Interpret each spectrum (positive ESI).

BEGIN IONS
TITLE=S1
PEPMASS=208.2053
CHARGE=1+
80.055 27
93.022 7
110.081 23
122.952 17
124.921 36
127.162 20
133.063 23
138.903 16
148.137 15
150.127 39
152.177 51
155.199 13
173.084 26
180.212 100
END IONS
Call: Best ion formula, uncertain: C14H26N+. Much of the strong signal is not assigned to this ion. Retention 82.8 min.

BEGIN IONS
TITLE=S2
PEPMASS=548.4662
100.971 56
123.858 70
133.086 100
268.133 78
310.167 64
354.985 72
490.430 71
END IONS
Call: Best ion formula, uncertain: C34H62NO4+. This scan alone may not settle the call. Retention 82.8 min.

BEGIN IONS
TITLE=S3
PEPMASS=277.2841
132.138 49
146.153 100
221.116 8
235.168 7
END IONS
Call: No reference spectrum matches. No formula scored well. Small ions: 146.153 C8H20NO+, 132.138 C7H18NO+. Retention 83.0 min.

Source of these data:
Organism or sample type: Homo sapiens
MS platform: LTQ Orbitrap Velos
Time: 0 h
Treatment: icMERS-CoV infection
Method: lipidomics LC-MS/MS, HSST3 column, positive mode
Material: primary lung fibroblasts
Title: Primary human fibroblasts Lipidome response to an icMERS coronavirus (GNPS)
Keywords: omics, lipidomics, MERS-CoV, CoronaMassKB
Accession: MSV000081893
